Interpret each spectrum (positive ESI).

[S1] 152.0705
50.9239(2)
92.9002(5)
107.0491(5) [C7H7O+ (loss of CH3NO)]
107.9598(7)
108.0445(4) [C6H6NO+ (loss of C2H4O)]
110.0600(65) [C6H8NO+ (loss of C2H2O)]
133.9281(6)
134.0605(4) [C8H8NO+ (loss of H2O)]
144.0415(3)
152.0707(100) [C8H10NO2+ precursor]
-> Likely Acetaminophen, CC(=O)Nc1ccc(O)cc1 (C8H9NO2, [M+H]+). tR 333 s.
Possible structures for C8H9NO2 [M+H]+ (probability): Acetaminophen, CC(=O)Nc1ccc(O)cc1, p=0.71 | none of these, p=0.29

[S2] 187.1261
59.9905(5) [CH2NS+]
83.0855(16) [C6H11+]
88.0215(94) [C3H6NS+ (loss of C6H13N)]
105.0482(5) [C3H9N2S+ (loss of C6H10)]
116.9659(10)
142.1144(6)
144.9609(28)
158.9932(13)
163.9398(9)
187.1265(100) [C9H19N2S+ precursor]
-> Ion C9H19N2S+, likely [M+H]+ of C9H18N2S; structure open. tR 336 s.
Possible structures for C9H18N2S [M+H]+ (probability): CSCC(N)=NC1CCCCC1 (in silico), p=0.13 | 3-cyclohexyl-1,1-dimethylthiourea, CN(C)C(=S)NC1CCCCC1, p=0.05 | 3-butyl-2,3,6,7-tetrahydro-1,4-thiazepin-5-amine, CCCCC1CSCCC(N)=N1, p=0.04 | 1-ethyl-3-(1-methylcyclopentyl)thiourea, CCNC(=S)NC1(C)CCCC1, p=0.03 | none of these, p=0.75

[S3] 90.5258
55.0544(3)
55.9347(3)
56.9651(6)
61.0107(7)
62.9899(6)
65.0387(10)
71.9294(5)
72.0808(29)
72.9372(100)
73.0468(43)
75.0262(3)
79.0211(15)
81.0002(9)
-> Not annotated. tR 337 s.

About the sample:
Source: Homo sapiens
Method: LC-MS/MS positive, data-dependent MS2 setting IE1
Material: serum
Data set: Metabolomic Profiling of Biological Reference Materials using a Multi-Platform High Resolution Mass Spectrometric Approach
Keywords: Metabolomics, Biofluid
Accession: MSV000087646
